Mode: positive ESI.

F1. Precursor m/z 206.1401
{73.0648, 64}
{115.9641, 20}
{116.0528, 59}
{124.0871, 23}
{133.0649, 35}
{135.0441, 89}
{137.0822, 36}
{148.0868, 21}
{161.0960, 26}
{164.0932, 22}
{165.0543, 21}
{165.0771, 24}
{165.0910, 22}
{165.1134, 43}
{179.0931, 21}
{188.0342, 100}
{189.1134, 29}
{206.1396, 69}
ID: Tentative composition C10H16N5+. This ion alone may not settle the call. RT 11.9 min.

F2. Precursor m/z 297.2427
{57.0702, 13} C4H9+
{67.0544, 21} C5H7+
{69.0698, 13} C5H9+
{71.0856, 32} C5H11+
{81.0700, 33} C6H9+
{83.0854, 15} C6H11+
{93.0701, 13} C7H9+
{95.0855, 39} C7H11+
{99.0805, 28} C6H11O+
{107.0858, 15} C8H11+
{109.1013, 21} C8H13+
{121.1010, 15} C9H13+
{123.1171, 14} C9H15+
{135.1169, 14} C10H15+
{147.1167, 16} C11H15+
{256.2635, 100}
{261.2202, 13}
{279.2319, 47} C18H31O2+
ID: Composition C18H33O3+; not identified further. RT 11.5 min.

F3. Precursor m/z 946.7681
{67.0544, 78} C5H7+
{69.0700, 33} C5H9+
{79.0543, 31} C6H7+
{81.0700, 100} C6H9+
{83.0855, 27} C6H11+
{93.0698, 44} C7H9+
{95.0855, 92} C7H11+
{107.0855, 35} C8H11+
{109.1012, 65} C8H13+
{121.1012, 37} C9H13+
{133.1013, 24} C10H13+
{135.1168, 40} C10H15+
{147.1168, 25} C11H15+
{277.2161, 24} C18H29O2+
{491.3730, 57} C30H51O5+
{531.4044, 43} C33H55O5+
{599.5024, 66} C39H67O4+
{613.4819, 43} C39H65O5+
ID: Tentative composition C57H104NO9+. RT 11.9 min.

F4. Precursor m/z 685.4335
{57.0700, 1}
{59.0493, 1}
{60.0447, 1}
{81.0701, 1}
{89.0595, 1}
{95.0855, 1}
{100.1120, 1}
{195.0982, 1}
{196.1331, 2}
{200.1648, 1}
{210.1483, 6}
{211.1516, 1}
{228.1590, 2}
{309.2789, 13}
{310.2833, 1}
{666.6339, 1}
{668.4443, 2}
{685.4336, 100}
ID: Tentative composition C42H63NaO4P+. This ion alone may not settle the call. RT 11.5 min.

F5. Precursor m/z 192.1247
{68.0496, 9} C4H6N+
{95.0604, 9} C5H7N2+
{97.0762, 10} C5H9N2+
{109.0761, 23} C6H9N2+
{110.0714, 36} C5H8N3+
{111.0793, 33}
{112.0871, 17} C5H10N3+
{124.0870, 16} C6H10N3+
{134.0714, 15} C7H8N3+
{149.0823, 39} C7H9N4+
{150.1024, 30} C8H12N3+
{151.0391, 50}
{151.0979, 77} C7H11N4+
{152.1054, 12} C7H12N4+•
{174.0550, 97}
{175.0584, 10}
{175.0979, 28} C9H11N4+
{192.1241, 100} C9H14N5+ (precursor)
ID: Tentative composition C9H14N5+. RT 11.7 min.

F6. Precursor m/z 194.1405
{59.0607, 35} C2H7N2+
{83.0492, 51}
{83.0603, 41} C4H7N2+
{110.0603, 35}
{110.0714, 45} C5H8N3+
{111.0916, 52} C6H11N2+
{112.0871, 64} C5H10N3+
{135.0442, 96}
{136.0870, 100} C7H10N3+
{150.1027, 34} C8H12N3+
{151.0978, 45} C7H11N4+
{152.1184, 45} C8H14N3+
{153.0911, 35}
{153.1137, 71} C7H13N4+
{153.1276, 71}
{177.0546, 36}
{177.1136, 59}
{194.1405, 98} C9H16N5+ (precursor)
ID: Tentative composition C9H16N5+. A better scan would help confirm this. RT 11.7 min.

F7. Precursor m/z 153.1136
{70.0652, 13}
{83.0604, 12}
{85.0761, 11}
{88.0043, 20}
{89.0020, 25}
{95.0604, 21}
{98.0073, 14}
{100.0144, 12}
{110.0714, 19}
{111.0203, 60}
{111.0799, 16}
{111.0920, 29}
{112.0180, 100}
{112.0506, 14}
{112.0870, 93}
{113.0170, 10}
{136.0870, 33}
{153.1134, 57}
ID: Composition C7H13N4+; not identified further. RT 11.8 min.

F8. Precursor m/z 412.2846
{95.0855, 5} C7H11+
{143.0856, 9} C11H11+
{170.1176, 16} C9H16NO2+
{182.1177, 68} C10H16NO2+
{196.0970, 10} C10H14NO3+
{196.1334, 7} C11H18NO2+
{201.1639, 5} C15H21+
{213.1638, 12} C16H21+
{214.1074, 100}
{215.1111, 6}
{217.1951, 7} C16H25+
{224.1646, 6} C13H22NO2+
{225.1639, 10} C17H21+
{231.1744, 9} C16H23O+
{384.2899, 9} C25H38NO2+
{394.2739, 26} C26H36NO2+
{395.2773, 5}
{412.2845, 56} C26H38NO3+ (precursor)
ID: Composition C26H38NO3+; not identified further. Likely class: Prenol lipids. RT 11.5 min.

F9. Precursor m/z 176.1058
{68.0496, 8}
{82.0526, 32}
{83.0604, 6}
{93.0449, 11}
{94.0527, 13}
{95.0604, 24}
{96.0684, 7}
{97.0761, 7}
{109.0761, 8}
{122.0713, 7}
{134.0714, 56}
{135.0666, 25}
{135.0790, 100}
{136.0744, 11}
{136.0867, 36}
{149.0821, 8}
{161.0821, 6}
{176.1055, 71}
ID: Small ions: 161.0821 C8H9N4+, 149.0821 C7H9N4+, 136.0867 C7H10N3+, 135.0666 C6H7N4+, 134.0714 C7H8N3+, 122.0713 C6H8N3+, 109.0761 C6H9N2+, 68.0496 C4H6N+. RT 11.5 min.

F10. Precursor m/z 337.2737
{55.0546, 18} C4H7+
{57.0338, 16} C3H5O+
{67.0544, 39} C5H7+
{69.0700, 32} C5H9+
{81.0699, 54} C6H9+
{83.0856, 36} C6H11+
{93.0700, 16} C7H9+
{95.0856, 56} C7H11+
{97.1012, 27} C7H13+
{107.0857, 16} C8H11+
{109.1012, 35} C8H13+
{121.1013, 15} C9H13+
{123.1171, 16} C9H15+
{135.1170, 14} C10H15+
{231.9553, 22}
{240.9919, 12}
{315.0657, 14}
{337.2729, 100} C21H37O3+ (precursor)
ID: Tentatively the lipid MG 18:2 (C21H38O4, [M+H-H2O]+). RT 11.6 min.

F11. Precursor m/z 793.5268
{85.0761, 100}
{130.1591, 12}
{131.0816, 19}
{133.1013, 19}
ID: Small ions: 133.1013 C10H13+, 131.0816 C5H11N2O2+, 130.1591 C8H20N+, 85.0761 C4H9N2+. RT 11.4 min.

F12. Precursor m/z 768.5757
{57.0702, 6} C4H9+
{69.0336, 8} C4H5O+
{85.0647, 4} C5H9O+
{91.0542, 12} C7H7+
{133.1012, 100} C10H13+
{134.1048, 5}
{153.0910, 13} C9H13O2+
{171.1017, 7} C9H15O3+
ID: Ion C47H78NO7+, likely [M+NH4]+ of C47H74O7; structure open. RT 11.4 min.
Candidates for C47H74O7 [M+NH4]+, with the chance of each: CCCCCCCCCCCCCCCCCC(=O)OCC(O)C1OC(c2ccc(CCC)cc2)OC2C(CCC)OC(c3ccc(CCC)cc3)OC12 (in silico) 0.08; CCCCCCCCCCCCCCCCCC(=O)OC(CO)C1OC(c2ccc(CCC)cc2)OC2C(CCC)OC(c3ccc(CCC)cc3)OC12 (in silico) 0.05; none of these 0.87

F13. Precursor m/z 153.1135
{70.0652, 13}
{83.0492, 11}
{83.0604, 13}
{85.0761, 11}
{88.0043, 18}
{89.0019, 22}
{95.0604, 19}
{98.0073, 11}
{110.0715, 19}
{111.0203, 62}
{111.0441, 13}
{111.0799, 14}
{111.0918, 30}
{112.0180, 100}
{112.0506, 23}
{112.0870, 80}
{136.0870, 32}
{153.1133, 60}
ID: Composition C7H13N4+; not identified further. RT 11.5 min.

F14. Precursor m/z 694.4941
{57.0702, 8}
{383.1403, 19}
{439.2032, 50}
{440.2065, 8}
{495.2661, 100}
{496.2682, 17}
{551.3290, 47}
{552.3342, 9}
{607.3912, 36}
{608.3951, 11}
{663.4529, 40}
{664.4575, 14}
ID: Neutral losses: CH5N to 663.4529. Small ions: 57.0702 C4H9+. RT 11.5 min.

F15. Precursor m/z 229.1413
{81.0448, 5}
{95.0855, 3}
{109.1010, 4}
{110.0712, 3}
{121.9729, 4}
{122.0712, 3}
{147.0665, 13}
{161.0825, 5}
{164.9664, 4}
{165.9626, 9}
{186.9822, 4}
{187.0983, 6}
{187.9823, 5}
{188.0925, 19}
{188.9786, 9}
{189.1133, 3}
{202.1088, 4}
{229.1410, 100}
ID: Composition C10H22NaO4+; not identified further. This ion alone may not settle the call. RT 11.6 min.

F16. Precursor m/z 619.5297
{55.0546, 26} C4H7+
{57.0703, 37} C4H9+
{67.0544, 48} C5H7+
{69.0700, 52} C5H9+
{71.0856, 25} C5H11+
{81.0701, 82} C6H9+
{83.0856, 52} C6H11+
{93.0700, 24} C7H9+
{95.0856, 100} C7H11+
{97.1011, 49} C7H13+
{107.0859, 25} C8H11+
{109.1014, 58} C8H13+
{121.1011, 38} C9H13+
{135.1167, 36} C10H15+
{339.2888, 22} C21H39O3+
{527.4862, 36}
{601.5135, 35}
{619.5283, 96} C39H71O5+ (precursor)
ID: Ion C39H71O5+, likely [M+H]+ of C39H70O5; structure open. RT 11.6 min.

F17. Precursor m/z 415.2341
{58.0655, 100} C3H8N+
{119.0856, 34} C9H11+
{132.0810, 11} C9H10N+
{171.1493, 24} C9H19N2O+
{189.1022, 16} C11H13N2O+
{199.1443, 17} C10H19N2O2+
{200.0919, 27} C9H14NO4+
{214.1073, 15} C10H16NO4+
{215.1105, 9}
{217.0972, 16} C12H13N2O2+
{238.1552, 12} C12H20N3O2+
{256.1812, 24} C16H22N3+
{302.1505, 17} C16H20N3O3+
{312.1708, 60} C18H22N3O2+
{330.1806, 15} C18H24N3O3+
{358.2128, 10} C20H28N3O3+
{398.2691, 37}
{415.2346, 30} C22H31N4O4+ (precursor)
ID: Likely Tentoxin, CC(C)CC1NC(=O)C(C)N(C)C(=O)CNC(=O)C(=Cc2ccccc2)N(C)C1=O or a close isomer (C22H30N4O4, [M+H]+). Likely class: Carboxylic acids and derivatives. RT 11.7 min.
Candidates for C22H30N4O4 [M+H]+, with the chance of each: Tentoxin, CC(C)CC1NC(=O)C(C)N(C)C(=O)CNC(=O)C(=Cc2ccccc2)N(C)C1=O 0.71; CC(C)CC1NC(=O)C(=Cc2ccccc2)N(C)C(=O)CNC(=O)C(C)N(C)C1=O 0.03; none of these 0.26

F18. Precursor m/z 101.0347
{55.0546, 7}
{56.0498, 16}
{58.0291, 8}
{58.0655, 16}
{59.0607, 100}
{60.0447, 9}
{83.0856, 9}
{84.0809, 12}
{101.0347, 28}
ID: Ion C3H5N2O2+, likely [M+H]+ of C3H4N2O2; structure open. Some main peaks are unassigned, so the spectrum may be mixed. RT 11.6 min.

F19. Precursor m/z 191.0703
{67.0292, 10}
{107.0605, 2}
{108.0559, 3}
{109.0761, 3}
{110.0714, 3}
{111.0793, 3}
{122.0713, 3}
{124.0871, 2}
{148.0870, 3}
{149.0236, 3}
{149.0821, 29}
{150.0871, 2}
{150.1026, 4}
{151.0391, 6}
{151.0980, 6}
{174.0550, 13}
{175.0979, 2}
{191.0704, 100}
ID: Tentative composition C11H11O3+. This ion alone may not settle the call. RT 11.6 min.

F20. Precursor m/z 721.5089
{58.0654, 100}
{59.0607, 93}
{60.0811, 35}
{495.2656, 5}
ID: Small ions: 60.0811 C3H10N+, 59.0607 C2H7N2+, 58.0654 C3H8N+. Ranked ion formulas (unconfirmed): C51H65N2O+ (score 0.12, explains 81%). RT 11.5 min.

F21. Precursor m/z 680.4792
{57.0702, 7} C4H9+
{327.0779, 5} C18H16O4P+
{383.1404, 20} C22H24O4P+
{439.2032, 47} C26H32O4P+
{440.2066, 7}
{465.1316, 7}
{495.2659, 100} C30H40O4P+
{496.2692, 19}
{551.3291, 50} C34H48O4P+
{552.3319, 12}
{607.3912, 43} C38H56O4P+
{608.3951, 9}
{609.2622, 6}
{663.4532, 36} C42H64O4P+
{664.4561, 10}
ID: Likely Tris(2,4-di-tert-butylphenyl)phosphate, CC(C)(C)c1ccc(OP(=O)(Oc2ccc(C(C)(C)C)cc2C(C)(C)C)Oc2ccc(C(C)(C)C)cc2C(C)(C)C)c(C(C)(C)C)c1 (C42H63O4P, [M+NH4]+). Likely class: Organic phosphoric acids and derivatives. RT 11.5 min.
Candidates for C42H63O4P [M+NH4]+, with the chance of each: Tris(2,4-di-tert-butylphenyl)phosphate, CC(C)(C)c1ccc(OP(=O)(Oc2ccc(C(C)(C)C)cc2C(C)(C)C)Oc2ccc(C(C)(C)C)cc2C(C)(C)C)c(C(C)(C)C)c1 0.86; none of these 0.14

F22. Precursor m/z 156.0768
{58.0654, 25} C3H8N+
{69.0448, 46} C3H5N2+
{69.0700, 15} C5H9+
{70.0652, 11} C4H8N+
{72.0808, 13} C4H10N+
{97.0650, 13}
{97.0761, 20} C5H9N2+
{98.0476, 41}
{110.0714, 100} C5H8N3+
{111.0917, 16}
{112.0871, 15} C5H10N3+
{114.0915, 100}
{114.1027, 23}
{115.0502, 18} C4H7N2O2+
{115.0948, 13}
{116.1071, 15}
{138.1025, 21}
{139.0744, 41} C6H9N3O+•
ID: Composition C6H10N3O2+; not identified further. RT 11.8 min.

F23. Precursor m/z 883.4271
{67.0544, 19} C5H7+
{69.0701, 17} C5H9+
{71.0856, 44} C5H11+
{81.0700, 31} C6H9+
{83.0856, 13} C6H11+
{93.0699, 18} C7H9+
{95.0856, 32} C7H11+
{99.0805, 49} C6H11O+
{109.0285, 30} C6H5O2+
{109.1014, 17} C8H13+
{121.1012, 15} C9H13+
{127.0389, 20} C6H7O3+
{135.1169, 14} C10H15+
{261.2212, 12} C18H29O+
{600.5061, 12}
{767.3500, 18}
{823.4113, 20}
{883.4274, 100} C42H68NaO18+ (precursor)
ID: Tentative composition C42H68NaO18+. This ion alone may not settle the call. RT 11.7 min.

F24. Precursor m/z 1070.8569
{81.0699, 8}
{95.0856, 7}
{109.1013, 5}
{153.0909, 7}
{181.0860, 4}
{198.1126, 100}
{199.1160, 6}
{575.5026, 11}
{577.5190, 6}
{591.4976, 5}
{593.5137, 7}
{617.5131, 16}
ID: Small ions: 95.0856 C7H11+, 81.0699 C6H9+. RT 11.4 min.

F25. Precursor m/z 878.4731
{67.0544, 6} C5H7+
{71.0856, 35} C5H11+
{81.0336, 13} C5H5O+
{81.0699, 7} C6H9+
{95.0853, 8} C7H11+
{97.0287, 5} C5H5O2+
{99.0805, 67} C6H11O+
{109.0285, 100} C6H5O2+
{109.1015, 4} C8H13+
{127.0390, 38} C6H7O3+
{139.0391, 7} C7H7O3+
{169.0495, 28} C8H9O4+
{187.0602, 9} C8H11O5+
{285.1332, 15} C14H21O6+
ID: Ion C42H72NO18+, likely [M+NH4]+ of C42H68O18; structure open. RT 11.6 min.

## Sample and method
Species: Alternaria
Instrument: Q Exactive
Sample: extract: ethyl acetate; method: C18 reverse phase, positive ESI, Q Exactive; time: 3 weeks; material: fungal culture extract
Project: Chemical and Genetic Fungal Diversity
